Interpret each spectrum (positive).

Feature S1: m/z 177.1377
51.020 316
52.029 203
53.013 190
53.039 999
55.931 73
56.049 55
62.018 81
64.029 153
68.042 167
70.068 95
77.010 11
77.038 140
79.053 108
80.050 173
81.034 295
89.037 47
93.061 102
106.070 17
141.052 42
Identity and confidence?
Likely formula C11H16N2 ([M+H]+, ion C11H17N2+). Retention time: 40 s.
Peak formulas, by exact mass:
89.037 C7H5+ loss of C4H12N2
80.050 C5H6N+ loss of C6H11N
79.053 C6H7+ loss of C5H10N2
77.038 C6H5+ loss of C5H12N2
56.049 C3H6N+ loss of C8H11N
53.039 C4H5+ loss of C7H12N2
53.013 C2HN2+ loss of C9H16

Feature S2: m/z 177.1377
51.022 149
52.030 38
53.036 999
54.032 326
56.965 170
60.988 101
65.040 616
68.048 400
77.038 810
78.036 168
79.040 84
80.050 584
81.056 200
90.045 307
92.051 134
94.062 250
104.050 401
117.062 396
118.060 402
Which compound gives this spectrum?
Likely formula C11H16N2 ([M+H]+, ion C11H17N2+). Much of the strong signal is not assigned to this ion. Retention time: 41 s.

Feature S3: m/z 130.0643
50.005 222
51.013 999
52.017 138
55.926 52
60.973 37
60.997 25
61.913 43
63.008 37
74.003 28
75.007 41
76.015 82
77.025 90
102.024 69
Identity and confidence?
Best ion formula, uncertain: C9H8N+. Much of the strong signal is not assigned to this ion. Retention time: 48 s.

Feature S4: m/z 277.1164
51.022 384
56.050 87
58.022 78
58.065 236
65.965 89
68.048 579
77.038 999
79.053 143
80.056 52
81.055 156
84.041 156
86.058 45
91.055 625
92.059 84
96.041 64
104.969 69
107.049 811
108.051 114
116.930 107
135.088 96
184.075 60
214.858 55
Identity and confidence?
[M+H]+ of C14H16N2O4; a weak lead is cyclo(3-Hydroxy-Pro-Tyr), O=C1NC(Cc2ccc(O)cc2)C(=O)N2CC(O)CC12 or something close to it. Likely class: Carboxylic acids and derivatives. Retention time: 43 s.
Ranked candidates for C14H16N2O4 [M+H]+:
cyclo(3-Hydroxy-Pro-Tyr), O=C1NC(Cc2ccc(O)cc2)C(=O)N2CC(O)CC12 (61%)
none of these (39%)
Peak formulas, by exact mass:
184.075 C12H10NO+ loss of C2H7NO3
107.049 C7H7O+ loss of C7H10N2O3
91.055 C7H7+ loss of C7H10N2O4
86.058 C4H8NO+ loss of C10H9NO3
79.053 C6H7+ loss of C8H10N2O4
77.038 C6H5+
68.048 C4H6N+
58.065 C3H8N+
56.050 C3H6N+
51.022 C4H3+

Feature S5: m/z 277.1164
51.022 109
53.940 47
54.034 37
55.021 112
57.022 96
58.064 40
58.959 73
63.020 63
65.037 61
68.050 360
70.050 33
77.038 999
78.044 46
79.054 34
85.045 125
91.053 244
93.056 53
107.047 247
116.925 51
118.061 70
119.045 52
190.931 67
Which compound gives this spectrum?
[M+H]+ of C14H16N2O4; a weak lead is cyclo(3-Hydroxy-Pro-Tyr), O=C1NC(Cc2ccc(O)cc2)C(=O)N2CC(O)CC12 or something close to it. Retention time: 44 s.
Ranked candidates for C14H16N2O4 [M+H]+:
cyclo(3-Hydroxy-Pro-Tyr), O=C1NC(Cc2ccc(O)cc2)C(=O)N2CC(O)CC12 (60%)
none of these (40%)
Peak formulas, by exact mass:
119.045 C3H7N2O3+ loss of C11H10O
107.047 C7H7O+ loss of C7H10N2O3
91.053 C7H7+ loss of C7H10N2O4
77.038 C6H5+
68.050 C4H6N+
65.037 C5H5+
51.022 C4H3+

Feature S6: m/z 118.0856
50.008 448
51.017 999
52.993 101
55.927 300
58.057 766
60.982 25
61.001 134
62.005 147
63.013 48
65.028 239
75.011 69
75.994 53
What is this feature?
Ion formula C5H12NO2+; adduct and structure open. Much of the strong signal is not assigned to this ion. Retention time: 50 s.

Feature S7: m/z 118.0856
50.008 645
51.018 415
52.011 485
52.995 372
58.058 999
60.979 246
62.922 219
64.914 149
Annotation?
Best ion formula, uncertain: C5H12NO2+. Much of the strong signal is not assigned to this ion. Retention time: 52 s.

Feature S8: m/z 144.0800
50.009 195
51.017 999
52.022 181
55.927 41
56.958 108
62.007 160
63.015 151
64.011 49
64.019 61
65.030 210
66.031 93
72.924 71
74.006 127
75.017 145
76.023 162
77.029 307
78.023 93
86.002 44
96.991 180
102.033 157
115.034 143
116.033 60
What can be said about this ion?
Ion formula C10H10N+; adduct and structure open. A better scan would help confirm this. Much of the strong signal is not assigned to this ion. Retention time: 51 s.

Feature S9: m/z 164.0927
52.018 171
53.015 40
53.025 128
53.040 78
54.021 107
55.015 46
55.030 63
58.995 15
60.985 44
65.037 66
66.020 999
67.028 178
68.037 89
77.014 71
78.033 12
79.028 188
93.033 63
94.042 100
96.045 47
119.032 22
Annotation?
[M+H]+ of C7H9N5, probably 6-dimethylaminopurine, CN(C)c1ncnc2nc[nH]c12. Retention time: 39 s.
Ranked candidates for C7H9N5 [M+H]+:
6-dimethylaminopurine, CN(C)c1ncnc2nc[nH]c12 (85%)
none of these (15%)
Peak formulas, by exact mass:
79.028 C4H3N2+ loss of C3H7N3
77.014 C4HN2+ loss of C3H9N3
67.028 C3H3N2+ loss of C4H7N3
55.030 C2H3N2+ loss of C5H7N3
53.040 C4H5+ loss of C3H5N5
52.018 C3H2N+ loss of C4H8N4

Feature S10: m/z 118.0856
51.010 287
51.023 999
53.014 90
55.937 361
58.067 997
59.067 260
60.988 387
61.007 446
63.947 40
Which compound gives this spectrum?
Ion formula C5H12NO2+; adduct and structure open. A better scan would help confirm this. Much of the strong signal is not assigned to this ion. Retention time: 41 s.

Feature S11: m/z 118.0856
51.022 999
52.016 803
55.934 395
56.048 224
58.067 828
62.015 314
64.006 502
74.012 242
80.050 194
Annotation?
Ion formula C5H12NO2+; adduct and structure open. Retention time: 44 s.

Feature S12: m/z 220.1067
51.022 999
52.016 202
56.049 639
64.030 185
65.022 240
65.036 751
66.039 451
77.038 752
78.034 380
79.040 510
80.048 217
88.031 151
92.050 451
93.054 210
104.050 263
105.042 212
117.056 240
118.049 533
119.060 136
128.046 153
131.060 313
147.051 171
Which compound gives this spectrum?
Best ion formula, uncertain: C11H14N3O2+. Another ion of the same compound would help confirm this. Retention time: 38 s.
Peak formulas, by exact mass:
131.060 C8H7N2+ loss of C3H7NO2
128.046 C4H6N3O2+ loss of C7H8
119.060 C7H7N2+ loss of C4H7NO2
104.050 C7H6N+ loss of C4H8N2O2
92.050 C6H6N+ loss of C5H8N2O2
80.048 C5H6N+ loss of C6H8N2O2
78.034 C5H4N+ loss of C6H10N2O2
77.038 C6H5+ loss of C5H9N3O2
56.049 C3H6N+ loss of C8H8N2O2
51.022 C4H3+ loss of C7H11N3O2

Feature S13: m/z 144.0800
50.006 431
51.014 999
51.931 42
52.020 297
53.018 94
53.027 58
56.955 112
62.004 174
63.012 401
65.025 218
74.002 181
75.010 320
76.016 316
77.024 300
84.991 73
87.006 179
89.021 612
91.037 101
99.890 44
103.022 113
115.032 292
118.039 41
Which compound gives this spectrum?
Ion formula C10H10N+; adduct and structure open. A better scan would help confirm this. Much of the strong signal is not assigned to this ion. Retention time: 49 s.

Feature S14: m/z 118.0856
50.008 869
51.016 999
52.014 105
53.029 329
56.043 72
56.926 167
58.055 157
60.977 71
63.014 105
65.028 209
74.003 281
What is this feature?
Ion formula C5H12NO2+; adduct and structure open. A better scan would help confirm this. Much of the strong signal is not assigned to this ion. Retention time: 51 s.

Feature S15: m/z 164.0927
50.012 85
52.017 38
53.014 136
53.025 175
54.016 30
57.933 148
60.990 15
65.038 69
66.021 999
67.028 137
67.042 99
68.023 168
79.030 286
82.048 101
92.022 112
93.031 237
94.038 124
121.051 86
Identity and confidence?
[M+H]+ of C7H9N5; best candidate, uncertain: 6-dimethylaminopurine, CN(C)c1ncnc2nc[nH]c12. Retention time: 38 s.
Ranked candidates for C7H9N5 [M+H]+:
6-dimethylaminopurine, CN(C)c1ncnc2nc[nH]c12 (52%)
N,N-dimethylpurin-4-amine, CN(C)C12N=CN=CC1=NC=N2 (5%)
none of these (43%)
Peak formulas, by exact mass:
121.051 C5H5N4+ loss of C2H5N
94.038 C4H4N3+ loss of C3H6N2
79.030 C4H3N2+ loss of C3H7N3
67.028 C3H3N2+ loss of C4H7N3
53.014 C2HN2+ loss of C5H9N3

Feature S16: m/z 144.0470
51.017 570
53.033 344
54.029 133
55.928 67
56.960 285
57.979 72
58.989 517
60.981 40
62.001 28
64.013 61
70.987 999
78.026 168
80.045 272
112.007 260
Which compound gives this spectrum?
Best ion formula, uncertain: C6H10NOS+. A better scan would help confirm this. Much of the strong signal is not assigned to this ion. Retention time: 37 s.

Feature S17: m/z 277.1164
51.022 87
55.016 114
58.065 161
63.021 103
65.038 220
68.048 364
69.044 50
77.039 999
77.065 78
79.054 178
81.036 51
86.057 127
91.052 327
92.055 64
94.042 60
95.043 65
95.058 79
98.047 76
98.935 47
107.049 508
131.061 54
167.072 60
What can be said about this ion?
[M+H]+ of C14H16N2O4; a weak lead is cyclo(3-Hydroxy-Pro-Tyr), O=C1NC(Cc2ccc(O)cc2)C(=O)N2CC(O)CC12 or something close to it. Retention time: 44 s.
Ranked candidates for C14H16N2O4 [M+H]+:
cyclo(3-Hydroxy-Pro-Tyr), O=C1NC(Cc2ccc(O)cc2)C(=O)N2CC(O)CC12 (61%)
none of these (39%)
Peak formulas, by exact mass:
131.061 C8H7N2+ loss of C6H10O4
107.049 C7H7O+ loss of C7H10N2O3
91.052 C7H7+ loss of C7H10N2O4
79.054 C6H7+ loss of C8H10N2O4
77.039 C6H5+
69.044 C3H5N2+
68.048 C4H6N+
65.038 C5H5+
58.065 C3H8N+
51.022 C4H3+

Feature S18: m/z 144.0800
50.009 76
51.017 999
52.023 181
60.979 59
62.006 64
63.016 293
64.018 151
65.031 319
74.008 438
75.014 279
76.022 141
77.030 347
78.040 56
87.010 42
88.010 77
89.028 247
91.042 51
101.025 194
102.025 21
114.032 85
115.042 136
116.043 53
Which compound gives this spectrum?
Ion formula C10H10N+; adduct and structure open. A better scan would help confirm this. Much of the strong signal is not assigned to this ion. Retention time: 51 s.

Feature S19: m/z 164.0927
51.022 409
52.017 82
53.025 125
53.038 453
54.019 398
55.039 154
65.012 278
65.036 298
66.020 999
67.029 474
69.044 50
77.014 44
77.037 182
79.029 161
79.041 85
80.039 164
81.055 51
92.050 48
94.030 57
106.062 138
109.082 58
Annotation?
[M+H]+ of C7H9N5; best candidate, uncertain: 6-dimethylaminopurine, CN(C)c1ncnc2nc[nH]c12. Retention time: 40 s.
Ranked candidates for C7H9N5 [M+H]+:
6-dimethylaminopurine, CN(C)c1ncnc2nc[nH]c12 (53%)
none of these (47%)
Peak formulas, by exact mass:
79.029 C4H3N2+ loss of C3H7N3
77.014 C4HN2+ loss of C3H9N3
69.044 C3H5N2+ loss of C4H5N3
67.029 C3H3N2+ loss of C4H7N3
65.012 C3HN2+ loss of C4H9N3
53.038 C4H5+ loss of C3H5N5
52.017 C3H2N+ loss of C4H8N4
51.022 C4H3+ loss of C3H7N5

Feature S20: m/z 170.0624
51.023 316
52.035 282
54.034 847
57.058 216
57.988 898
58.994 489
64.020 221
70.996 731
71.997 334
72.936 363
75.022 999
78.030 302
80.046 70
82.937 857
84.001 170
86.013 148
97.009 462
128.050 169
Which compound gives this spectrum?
Likely formula C8H11NOS ([M+H]+, ion C8H12NOS+). A better scan would help confirm this. Retention time: 43 s.
Peak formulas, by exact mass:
97.009 C5H5S+ loss of C3H7NO
70.996 C3H3S+ loss of C5H9NO
64.020 CH6NS+ loss of C7H6O
58.994 C2H3S+ loss of C6H9NO
54.034 C3H4N+ loss of C5H8OS
51.023 C4H3+ loss of C4H9NOS

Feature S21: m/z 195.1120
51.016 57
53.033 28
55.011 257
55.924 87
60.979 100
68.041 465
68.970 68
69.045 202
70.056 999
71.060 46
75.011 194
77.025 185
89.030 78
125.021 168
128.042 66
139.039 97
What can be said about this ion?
Best ion formula, uncertain: C10H15N2O2+. A better scan would help confirm this. Much of the strong signal is not assigned to this ion. Retention time: 51 s.

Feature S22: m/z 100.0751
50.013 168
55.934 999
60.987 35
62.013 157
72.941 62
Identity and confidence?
Best ion formula, uncertain: C5H10NO+. Much of the strong signal is not assigned to this ion. Retention time: 45 s.

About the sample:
Organism: Antarctic bacteria
Mass spectrometer: Agilent QTOF
Dataset: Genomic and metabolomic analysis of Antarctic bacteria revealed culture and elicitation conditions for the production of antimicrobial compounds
